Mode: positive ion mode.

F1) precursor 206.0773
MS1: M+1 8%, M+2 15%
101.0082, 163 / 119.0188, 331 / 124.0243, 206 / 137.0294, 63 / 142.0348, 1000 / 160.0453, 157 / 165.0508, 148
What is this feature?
Probably not a sample metabolite as such: magnesium adduct ion, MgC8H12N3O2+. Elutes at 366 s. Collision energy 40.

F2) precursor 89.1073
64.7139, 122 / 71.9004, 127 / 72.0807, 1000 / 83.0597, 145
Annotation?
Likely formula C4H12N2 ([M+H]+, ion C4H13N2+). Class: Organonitrogen compounds. The spectrum may be mixed. Elutes at 368 s. Collision energy 40.
Chance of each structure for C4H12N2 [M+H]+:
- 0.30 Putrescine, NCCCCN
- 0.03 1,1-Dimethylethylenediamine, CN(C)CCN
- 0.67 other
Fragment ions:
- 72.0807: C4H10N+

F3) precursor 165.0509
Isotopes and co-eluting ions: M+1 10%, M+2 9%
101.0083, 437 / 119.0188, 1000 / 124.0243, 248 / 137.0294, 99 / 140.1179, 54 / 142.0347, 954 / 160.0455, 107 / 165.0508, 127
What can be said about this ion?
Probably not a sample metabolite as such: magnesium adduct ion, MgC6H9N2O2+. Elutes at 372 s. Collision energy 40.

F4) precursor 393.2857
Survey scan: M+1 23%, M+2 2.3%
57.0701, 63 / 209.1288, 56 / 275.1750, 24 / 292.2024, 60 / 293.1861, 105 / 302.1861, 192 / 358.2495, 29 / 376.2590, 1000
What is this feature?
[M+NH4]+ of C21H33N3O3; best candidate, uncertain: CC(C)(C)C(=O)Nc1cc(NC(=O)C(C)(C)C)cc(NC(=O)C(C)(C)C)c1. Class: Benzene and substituted derivatives. Elutes at 380 s. Collision energy 40.
Chance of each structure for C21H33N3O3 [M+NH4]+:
- 0.65 CC(C)(C)C(=O)Nc1cc(NC(=O)C(C)(C)C)cc(NC(=O)C(C)(C)C)c1
- 0.05 N-[3,5-bis(2-methylbutanoylamino)phenyl]-2-methylbutanamide, CCC(C)C(=O)Nc1cc(NC(=O)C(C)CC)cc(NC(=O)C(C)CC)c1
- 0.30 other
Fragment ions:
- 57.0701: C4H9+
- 209.1288: C11H17N2O2+
- 292.2024: C16H26N3O2+
- 293.1861: C16H25N2O3+
- 376.2590: C21H34N3O3+

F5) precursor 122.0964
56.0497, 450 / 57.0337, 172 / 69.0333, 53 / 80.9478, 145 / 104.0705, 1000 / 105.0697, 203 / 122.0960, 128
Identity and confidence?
Ion formula C8H12N+; adduct and structure open. The spectrum may be mixed. Elutes at 382 s. Collision energy 40.

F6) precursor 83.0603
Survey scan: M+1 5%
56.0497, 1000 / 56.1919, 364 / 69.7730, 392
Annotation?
Likely formula C4H6N2 ([M+H]+, ion C4H7N2+). This scan alone may not settle the call. Elutes at 411 s. Collision energy 40.
Chance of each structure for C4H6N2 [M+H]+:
- 0.34 Fomepizole, Cc1cn[nH]c1
- 0.07 1-Methylimidazole, Cn1ccnc1
- 0.03 4-methylimidazole, Cc1cnc[nH]1
- 0.56 other
Fragment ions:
- 56.0497: C3H6N+

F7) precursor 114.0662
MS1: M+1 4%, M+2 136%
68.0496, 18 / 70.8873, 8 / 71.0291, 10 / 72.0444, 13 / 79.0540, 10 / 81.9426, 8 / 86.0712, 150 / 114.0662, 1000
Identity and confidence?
Tentatively Creatinine, CN1CC(=O)NC1=N or a related isomer (C4H7N3O, [M+H]+). Elutes at 415 s. Collision energy 40.
Chance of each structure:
- 0.31 Creatinine, CN1CC(=O)NC1=N as [M+H]+
- 0.03 Creatine, CN(CC(=O)O)C(=N)N as [M+H-H2O]+
- 0.66 other
Fragment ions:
- 72.0444: C3H6NO+
- 86.0712: C3H8N3+
- 114.0662: precursor

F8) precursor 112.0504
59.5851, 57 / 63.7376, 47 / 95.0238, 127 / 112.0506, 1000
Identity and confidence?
Likely formula C4H5N3O ([M+H]+, ion C4H6N3O+). This scan alone may not settle the call. Elutes at 415 s. Collision energy 40.
Chance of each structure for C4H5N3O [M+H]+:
- 0.27 Cytosine, N=c1ccnc(O)[nH]1
- 0.73 other
Fragment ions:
- 95.0238: C4H3N2O+
- 112.0506: precursor

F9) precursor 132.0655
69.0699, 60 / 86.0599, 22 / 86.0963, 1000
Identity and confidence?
Ion formula C5H10NO3+; adduct and structure open. This scan alone may not settle the call. Some main peaks are unassigned, so the spectrum may be mixed. The spectrum may be mixed. Elutes at 421 s. Collision energy 40.

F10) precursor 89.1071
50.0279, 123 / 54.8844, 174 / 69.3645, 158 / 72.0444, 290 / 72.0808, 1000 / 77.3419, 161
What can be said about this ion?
Likely formula C4H12N2 ([M+H]+, ion C4H13N2+). Class: Organonitrogen compounds. The spectrum may be mixed. Elutes at 423 s. Collision energy 40.
Chance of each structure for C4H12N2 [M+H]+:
- 0.30 Putrescine, NCCCCN
- 0.70 other
Fragment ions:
- 72.0808: C4H10N+

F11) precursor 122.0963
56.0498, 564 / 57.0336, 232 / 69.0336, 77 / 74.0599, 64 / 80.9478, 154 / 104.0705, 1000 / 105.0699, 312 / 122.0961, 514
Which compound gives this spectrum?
Ion formula C8H12N+; adduct and structure open. The spectrum may be mixed. Elutes at 431 s. Collision energy 40.

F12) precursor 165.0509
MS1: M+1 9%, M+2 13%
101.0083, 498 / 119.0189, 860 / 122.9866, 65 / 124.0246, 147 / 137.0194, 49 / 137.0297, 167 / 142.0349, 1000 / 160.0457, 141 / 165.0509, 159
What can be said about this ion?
Probably not a sample metabolite as such: magnesium adduct ion, MgC6H9N2O2+. Elutes at 433 s. Collision energy 40.

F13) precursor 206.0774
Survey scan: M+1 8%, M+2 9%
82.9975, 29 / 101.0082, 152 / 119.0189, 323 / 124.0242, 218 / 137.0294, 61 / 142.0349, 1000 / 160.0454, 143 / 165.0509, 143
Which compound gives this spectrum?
Probably not a sample metabolite as such: magnesium adduct ion, MgC8H12N3O2+. Elutes at 437 s. Collision energy 40.

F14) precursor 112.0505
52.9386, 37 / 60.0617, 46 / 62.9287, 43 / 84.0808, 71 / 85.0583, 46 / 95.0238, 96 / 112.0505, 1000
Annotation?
Likely formula C4H5N3O ([M+H]+, ion C4H6N3O+). Elutes at 443 s. Collision energy 40.

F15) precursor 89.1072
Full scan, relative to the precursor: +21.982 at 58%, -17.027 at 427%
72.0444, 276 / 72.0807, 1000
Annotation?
Tentatively Putrescine, NCCCCN or a related isomer (C4H12N2, [M+H]+). Class: Organonitrogen compounds. Elutes at 450 s. Collision energy 40.
Chance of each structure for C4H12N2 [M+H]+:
- 0.46 Putrescine, NCCCCN
- 0.54 other
Fragment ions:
- 72.0807: C4H10N+

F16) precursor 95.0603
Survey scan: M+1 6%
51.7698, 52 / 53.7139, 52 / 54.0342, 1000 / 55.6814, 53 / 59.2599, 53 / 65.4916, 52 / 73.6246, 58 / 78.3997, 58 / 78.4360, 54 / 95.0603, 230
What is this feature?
Ion formula C5H7N2+; adduct and structure open. This scan alone may not settle the call. Elutes at 458 s. Collision energy 40.
Fragment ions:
- 54.0342: C3H4N+
- 95.0603: precursor

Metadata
Species: Homo sapiens
Acquired on: Thermo Q Exactive Plus Orbitrap
Material: tumor-infiltrating myeloid cells
Clinical group: glioblastoma
Sample metadata: treatment: Tumor; chromatography: HILIC; Water''s Xbridge amide (100 x 3mm, 3.5 um)
Study: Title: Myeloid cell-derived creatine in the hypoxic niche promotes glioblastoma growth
